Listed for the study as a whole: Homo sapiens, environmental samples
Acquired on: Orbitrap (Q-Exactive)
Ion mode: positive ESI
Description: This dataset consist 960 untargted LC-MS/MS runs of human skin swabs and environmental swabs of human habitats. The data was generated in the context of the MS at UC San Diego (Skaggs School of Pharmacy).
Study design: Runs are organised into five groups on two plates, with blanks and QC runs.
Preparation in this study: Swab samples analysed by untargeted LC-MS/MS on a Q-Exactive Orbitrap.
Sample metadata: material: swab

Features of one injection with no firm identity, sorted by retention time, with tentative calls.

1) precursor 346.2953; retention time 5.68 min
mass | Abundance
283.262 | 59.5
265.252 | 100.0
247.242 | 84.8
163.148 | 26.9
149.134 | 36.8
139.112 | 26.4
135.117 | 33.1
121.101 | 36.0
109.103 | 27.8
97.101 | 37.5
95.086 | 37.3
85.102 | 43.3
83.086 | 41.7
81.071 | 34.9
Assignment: Ion C19H40NO4+, likely [M+NH4]+ of C19H36O4; structure open.
Assigned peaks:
  83.086 C6H11+
  85.102 C6H13+
  95.086 C7H11+
  97.101 C7H13+
  121.101 C9H13+
  135.117 C10H15+
  139.112 C9H15O+
  163.148 C12H19+ (loss of C7H21NO4)
  247.242 C18H31+ (loss of CH9NO4)

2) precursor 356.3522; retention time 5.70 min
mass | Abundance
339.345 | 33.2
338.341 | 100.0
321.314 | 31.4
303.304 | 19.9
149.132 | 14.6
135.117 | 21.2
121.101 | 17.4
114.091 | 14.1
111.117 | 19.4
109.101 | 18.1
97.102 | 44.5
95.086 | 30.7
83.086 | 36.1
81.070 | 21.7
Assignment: Ion C22H46NO2+, likely [M+H]+ of C22H45NO2; structure open.
Assigned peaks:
  81.070 C6H9+
  83.086 C6H11+
  95.086 C7H11+
  97.102 C7H13+
  109.101 C8H13+
  111.117 C8H15+
  114.091 C6H12NO+
  121.101 C9H13+
  135.117 C10H15+
  149.132 C11H17+

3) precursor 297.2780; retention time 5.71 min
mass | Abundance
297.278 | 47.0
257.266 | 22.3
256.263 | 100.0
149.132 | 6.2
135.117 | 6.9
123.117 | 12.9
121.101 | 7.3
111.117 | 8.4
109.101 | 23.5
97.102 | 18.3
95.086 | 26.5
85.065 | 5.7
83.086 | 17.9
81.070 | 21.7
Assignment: Ion C19H37O2+, likely [M+H]+ of C19H36O2; structure open.

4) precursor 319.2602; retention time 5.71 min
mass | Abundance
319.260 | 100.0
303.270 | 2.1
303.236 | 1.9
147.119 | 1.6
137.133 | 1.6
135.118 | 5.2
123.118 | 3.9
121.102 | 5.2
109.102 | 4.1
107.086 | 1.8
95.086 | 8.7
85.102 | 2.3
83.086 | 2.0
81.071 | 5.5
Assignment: Tentative composition C19H36NaO2+.
Assigned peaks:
  83.086 C6H11+
  85.102 C6H13+
  95.086 C7H11+
  107.086 C8H11+
  109.102 C8H13+
  123.118 C9H15+ (loss of C10H21NaO2)
  135.118 C10H15+ (loss of C9H21NaO2)
  137.133 C10H17+ (loss of C9H19NaO2)
  319.260 precursor

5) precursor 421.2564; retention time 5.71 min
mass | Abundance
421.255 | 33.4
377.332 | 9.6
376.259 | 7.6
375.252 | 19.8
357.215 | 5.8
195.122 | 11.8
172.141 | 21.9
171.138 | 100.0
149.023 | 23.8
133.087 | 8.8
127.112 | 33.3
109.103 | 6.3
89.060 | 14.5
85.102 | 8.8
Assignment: Tentative composition C22H38NaO6+. Another ion of the same compound would help confirm this.
Assigned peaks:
  127.112 C8H15O+
  149.023 C8H5O3+
  171.138 C10H19O2+
  195.122 C8H19O5+
  375.252 C21H36NaO4+ (loss of CH2O2)
  421.255 precursor

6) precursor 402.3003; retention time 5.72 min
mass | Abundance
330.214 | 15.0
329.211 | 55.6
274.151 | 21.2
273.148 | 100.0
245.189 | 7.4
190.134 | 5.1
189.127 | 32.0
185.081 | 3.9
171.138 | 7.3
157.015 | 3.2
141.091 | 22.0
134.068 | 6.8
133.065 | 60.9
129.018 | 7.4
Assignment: Fragments with one fitting formula: 171.138 C10H19O2+, 141.091 C8H13O2+, 129.018 C5H5O4+.

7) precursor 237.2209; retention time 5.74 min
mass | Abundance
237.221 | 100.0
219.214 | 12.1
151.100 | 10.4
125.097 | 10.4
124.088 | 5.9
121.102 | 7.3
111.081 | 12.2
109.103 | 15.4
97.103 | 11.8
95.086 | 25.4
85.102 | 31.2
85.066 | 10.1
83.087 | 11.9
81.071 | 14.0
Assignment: The ion is C16H29O+.

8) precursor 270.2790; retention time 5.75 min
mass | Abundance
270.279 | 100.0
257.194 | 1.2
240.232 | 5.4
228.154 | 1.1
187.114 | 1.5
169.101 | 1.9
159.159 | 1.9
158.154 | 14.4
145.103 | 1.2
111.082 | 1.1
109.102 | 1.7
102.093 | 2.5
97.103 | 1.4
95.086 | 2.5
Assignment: [M+H]+ of C17H35NO; a weak lead is amylamine-C12:0, CCCCCCCCCCCC(=O)NCCCCC or something close to it.
Assigned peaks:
  95.086 C7H11+ (loss of C10H25NO)
  109.102 C8H13+ (loss of C9H23NO)
  158.154 C9H20NO+ (loss of C8H16)
  240.232 C15H30NO+ (loss of C2H6)
  270.279 precursor

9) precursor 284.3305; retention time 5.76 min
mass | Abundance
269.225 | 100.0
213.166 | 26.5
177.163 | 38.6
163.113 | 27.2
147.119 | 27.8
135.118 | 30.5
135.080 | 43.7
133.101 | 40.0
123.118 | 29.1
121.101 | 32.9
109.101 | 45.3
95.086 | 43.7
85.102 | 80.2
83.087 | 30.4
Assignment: Tentative composition C19H42N+. Much of the strong signal is not assigned to this ion.

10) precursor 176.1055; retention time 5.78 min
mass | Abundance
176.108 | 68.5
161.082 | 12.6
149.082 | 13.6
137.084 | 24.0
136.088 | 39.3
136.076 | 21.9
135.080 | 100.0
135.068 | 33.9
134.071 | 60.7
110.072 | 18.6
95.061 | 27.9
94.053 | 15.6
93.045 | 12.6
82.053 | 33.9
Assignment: Fragments with one fitting formula: 161.082 C8H9N4+, 149.082 C7H9N4+, 136.076 C8H10NO+, 135.080 C9H11O+, 134.071 C7H8N3+, 110.072 C5H8N3+.

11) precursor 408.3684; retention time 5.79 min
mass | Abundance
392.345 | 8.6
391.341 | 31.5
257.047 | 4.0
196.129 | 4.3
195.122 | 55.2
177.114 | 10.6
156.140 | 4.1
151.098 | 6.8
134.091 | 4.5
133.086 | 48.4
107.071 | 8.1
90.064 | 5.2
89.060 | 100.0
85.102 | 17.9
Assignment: [M+NH4]+ of C22H46O5; a weak lead is 2-[2-[2-(2-tetradecoxyethoxy)ethoxy]ethoxy]ethanol, CCCCCCCCCCCCCCOCCOCCOCCOCCO or something close to it. Class: Organooxygen compounds.
Chance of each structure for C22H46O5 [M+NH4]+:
  2-[2-[2-(2-tetradecoxyethoxy)ethoxy]ethoxy]ethanol, CCCCCCCCCCCCCCOCCOCCOCCOCCO (0.69)
  other (0.31)
Assigned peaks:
  107.071 C4H11O3+
  195.122 C8H19O5+
  391.341 C22H47O5+ (loss of NH3)

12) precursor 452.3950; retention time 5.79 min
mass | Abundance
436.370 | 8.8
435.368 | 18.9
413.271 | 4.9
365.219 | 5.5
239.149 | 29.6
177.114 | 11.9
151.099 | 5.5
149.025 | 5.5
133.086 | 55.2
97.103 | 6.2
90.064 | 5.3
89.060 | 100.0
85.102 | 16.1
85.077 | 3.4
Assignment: [M+NH4]+ of C24H50O6; a weak lead is CCCCCCCCCCCCCCOCCOCCOCCOCCOCCO or something close to it. Class: Organooxygen compounds.
Chance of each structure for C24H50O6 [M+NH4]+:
  CCCCCCCCCCCCCCOCCOCCOCCOCCOCCO (0.55)
  other (0.45)
Assigned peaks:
  85.102 C6H13+
  239.149 C10H23O6+
  435.368 C24H51O6+ (loss of NH3)

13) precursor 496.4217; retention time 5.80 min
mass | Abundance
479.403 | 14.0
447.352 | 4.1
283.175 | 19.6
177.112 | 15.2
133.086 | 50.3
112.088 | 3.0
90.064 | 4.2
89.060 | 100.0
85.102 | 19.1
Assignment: [M+NH4]+ of C26H54O7; a weak lead is 3,6,9,12,15,18-Hexaoxadotriacontan-1-ol, CCCCCCCCCCCCCCOCCOCCOCCOCCOCCOCCO or something close to it.
Chance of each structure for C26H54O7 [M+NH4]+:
  3,6,9,12,15,18-Hexaoxadotriacontan-1-ol, CCCCCCCCCCCCCCOCCOCCOCCOCCOCCOCCO (0.56)
  other (0.44)
Assigned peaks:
  283.175 C12H27O7+

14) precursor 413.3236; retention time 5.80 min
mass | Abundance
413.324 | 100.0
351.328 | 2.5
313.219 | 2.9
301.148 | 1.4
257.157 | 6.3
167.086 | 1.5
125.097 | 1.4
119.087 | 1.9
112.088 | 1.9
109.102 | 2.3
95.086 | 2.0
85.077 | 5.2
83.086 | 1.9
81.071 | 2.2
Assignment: The ion is C22H46NaO5+. Another ion of the same compound would help confirm this.

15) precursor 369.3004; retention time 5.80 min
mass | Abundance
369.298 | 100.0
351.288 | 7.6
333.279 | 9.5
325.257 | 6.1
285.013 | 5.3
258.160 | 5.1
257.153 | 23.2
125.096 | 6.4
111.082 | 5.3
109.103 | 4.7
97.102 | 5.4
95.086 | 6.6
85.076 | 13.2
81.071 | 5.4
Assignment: Fragments with one fitting formula: 125.096 C8H13O+, 95.086 C7H11+, 85.076 C4H9N2+.

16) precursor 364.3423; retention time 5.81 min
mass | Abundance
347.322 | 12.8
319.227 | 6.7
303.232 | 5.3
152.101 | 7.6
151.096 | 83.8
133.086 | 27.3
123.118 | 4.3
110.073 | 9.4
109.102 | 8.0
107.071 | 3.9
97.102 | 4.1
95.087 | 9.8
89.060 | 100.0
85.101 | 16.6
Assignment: [M+NH4]+ of C20H42O4; a weak lead is 2-[2-(2-tetradecoxyethoxy)ethoxy]ethanol, CCCCCCCCCCCCCCOCCOCCOCCO or something close to it.
Chance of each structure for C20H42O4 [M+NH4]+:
  2-[2-(2-tetradecoxyethoxy)ethoxy]ethanol, CCCCCCCCCCCCCCOCCOCCOCCO (0.59)
  other (0.41)
Assigned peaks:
  85.101 C6H13+
  95.087 C7H11+
  97.102 C7H13+
  109.102 C8H13+
  123.118 C9H15+
  151.096 C6H15O4+

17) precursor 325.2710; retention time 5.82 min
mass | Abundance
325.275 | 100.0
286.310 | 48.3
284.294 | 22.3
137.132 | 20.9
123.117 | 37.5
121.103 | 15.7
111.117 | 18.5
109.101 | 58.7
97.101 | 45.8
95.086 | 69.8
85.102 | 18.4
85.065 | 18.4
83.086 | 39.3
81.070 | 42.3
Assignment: Tentative composition C20H37O3+.
Assigned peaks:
  81.070 C6H9+
  83.086 C6H11+
  85.065 C5H9O+
  85.102 C6H13+
  95.086 C7H11+
  97.101 C7H13+
  109.101 C8H13+
  111.117 C8H15+
  123.117 C9H15+
  137.132 C10H17+ (loss of C10H20O3)
  325.275 precursor

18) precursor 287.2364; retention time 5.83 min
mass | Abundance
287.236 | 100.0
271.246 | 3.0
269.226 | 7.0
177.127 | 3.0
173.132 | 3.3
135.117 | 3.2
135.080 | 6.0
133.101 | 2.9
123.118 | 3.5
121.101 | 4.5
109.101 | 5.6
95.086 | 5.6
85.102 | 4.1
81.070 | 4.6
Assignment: The ion is C20H31O+.

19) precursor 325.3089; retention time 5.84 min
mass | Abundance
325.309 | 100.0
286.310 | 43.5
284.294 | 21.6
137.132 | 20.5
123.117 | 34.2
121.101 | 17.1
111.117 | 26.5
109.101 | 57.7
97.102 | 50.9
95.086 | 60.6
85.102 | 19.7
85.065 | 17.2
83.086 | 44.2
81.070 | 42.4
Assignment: Ion C21H41O2+, likely [M+H]+ of C21H40O2; structure open. This scan alone may not settle the call.
Assigned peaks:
  81.070 C6H9+
  83.086 C6H11+
  85.065 C5H9O+
  85.102 C6H13+
  95.086 C7H11+
  97.102 C7H13+
  109.101 C8H13+
  111.117 C8H15+
  121.101 C9H13+
  123.117 C9H15+
  137.132 C10H17+ (loss of C11H24O2)
  325.309 precursor

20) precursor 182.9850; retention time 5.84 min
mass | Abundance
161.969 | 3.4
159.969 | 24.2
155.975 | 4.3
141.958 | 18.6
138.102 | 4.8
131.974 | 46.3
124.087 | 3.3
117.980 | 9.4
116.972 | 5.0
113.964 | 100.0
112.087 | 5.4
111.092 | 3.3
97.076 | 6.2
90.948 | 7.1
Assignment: Reads as inorganic or metal-containing ion.

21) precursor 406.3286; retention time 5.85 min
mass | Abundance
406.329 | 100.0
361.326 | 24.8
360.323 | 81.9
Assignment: The ion is C23H45NNaO3+. Another ion of the same compound would help confirm this.

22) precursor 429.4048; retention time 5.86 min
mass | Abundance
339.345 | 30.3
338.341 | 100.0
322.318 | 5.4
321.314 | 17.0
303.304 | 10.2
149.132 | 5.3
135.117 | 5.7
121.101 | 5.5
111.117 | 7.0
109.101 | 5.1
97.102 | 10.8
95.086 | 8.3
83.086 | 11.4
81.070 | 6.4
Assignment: Fragments with one fitting formula: 135.117 C10H15+, 121.101 C9H13+, 111.117 C8H15+, 109.101 C8H13+, 97.102 C7H13+, 95.086 C7H11+, 83.086 C6H11+, 81.070 C6H9+.

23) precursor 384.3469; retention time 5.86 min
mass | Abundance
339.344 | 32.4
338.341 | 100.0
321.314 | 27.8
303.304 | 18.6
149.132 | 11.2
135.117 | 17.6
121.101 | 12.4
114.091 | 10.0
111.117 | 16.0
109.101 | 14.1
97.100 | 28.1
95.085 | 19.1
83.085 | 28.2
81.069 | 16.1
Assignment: Ion C23H46NO3+, likely [M+H]+ of C23H45NO3; structure open.

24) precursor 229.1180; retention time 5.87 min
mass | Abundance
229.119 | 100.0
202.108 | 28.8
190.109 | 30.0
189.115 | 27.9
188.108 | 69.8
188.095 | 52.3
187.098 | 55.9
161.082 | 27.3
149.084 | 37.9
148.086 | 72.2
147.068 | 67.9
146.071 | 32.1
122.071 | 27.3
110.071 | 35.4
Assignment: Precursor loses HCN to 202.108. Fragments with one fitting formula: 161.082 C8H9N4+, 146.071 C8H8N3+, 122.071 C6H8N3+, 110.071 C5H8N3+.

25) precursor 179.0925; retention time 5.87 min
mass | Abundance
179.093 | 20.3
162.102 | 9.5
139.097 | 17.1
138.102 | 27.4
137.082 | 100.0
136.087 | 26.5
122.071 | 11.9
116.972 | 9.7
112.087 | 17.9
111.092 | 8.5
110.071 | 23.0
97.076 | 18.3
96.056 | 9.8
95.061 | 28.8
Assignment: Ion C8H11N4O+, likely [M+H]+ of C8H10N4O; structure open.
Assigned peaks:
  95.061 C5H7N2+ (loss of C3H4N2O)
  96.056 C4H6N3+ (loss of C4H5NO)
  97.076 C5H9N2+ (loss of C3H2N2O)
  110.071 C5H8N3+ (loss of C3H3NO)
  111.092 C6H11N2+ (loss of C2N2O)
  112.087 C5H10N3+ (loss of C3HNO)
  122.071 C6H8N3+ (loss of C2H3NO)
  136.087 C7H10N3+ (loss of HNCO)
  137.082 C6H9N4+ (loss of C2H2O)
  179.093 precursor

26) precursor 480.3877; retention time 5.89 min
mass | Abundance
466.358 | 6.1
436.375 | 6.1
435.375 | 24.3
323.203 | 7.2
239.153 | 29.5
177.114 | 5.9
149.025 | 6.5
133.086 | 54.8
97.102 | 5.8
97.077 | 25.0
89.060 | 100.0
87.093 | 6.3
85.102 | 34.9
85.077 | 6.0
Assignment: Tentative composition C25H54NO7+.
Assigned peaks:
  85.102 C6H13+
  97.102 C7H13+
  239.153 C13H21NO3+•

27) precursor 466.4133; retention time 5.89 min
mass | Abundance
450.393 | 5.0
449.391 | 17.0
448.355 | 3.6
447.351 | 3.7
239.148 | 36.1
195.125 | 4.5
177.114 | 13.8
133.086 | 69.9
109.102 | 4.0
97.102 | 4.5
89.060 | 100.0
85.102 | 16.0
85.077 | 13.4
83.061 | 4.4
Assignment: Fragments with one fitting formula: 133.086 C6H13O3+, 89.060 C4H9O2+.

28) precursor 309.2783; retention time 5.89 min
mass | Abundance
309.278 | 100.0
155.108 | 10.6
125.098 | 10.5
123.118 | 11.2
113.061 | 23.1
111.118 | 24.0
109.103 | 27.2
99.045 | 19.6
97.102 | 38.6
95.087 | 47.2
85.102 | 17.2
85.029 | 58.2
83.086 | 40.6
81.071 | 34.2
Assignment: The ion is C20H37O2+. This scan alone may not settle the call.
Assigned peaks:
  81.071 C6H9+
  83.086 C6H11+
  85.029 C4H5O2+
  85.102 C6H13+
  97.102 C7H13+
  123.118 C9H15+ (loss of C11H22O2)
  309.278 precursor

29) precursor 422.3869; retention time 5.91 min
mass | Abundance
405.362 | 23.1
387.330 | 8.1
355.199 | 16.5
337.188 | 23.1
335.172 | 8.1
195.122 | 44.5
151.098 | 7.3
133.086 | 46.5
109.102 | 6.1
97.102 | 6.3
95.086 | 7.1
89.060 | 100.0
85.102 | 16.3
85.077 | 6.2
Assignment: Precursor loses NH3 to 405.362. Fragments with one fitting formula: 151.098 C7H11N4+, 133.086 C6H13O3+, 95.086 C7H11+, 89.060 C4H9O2+.
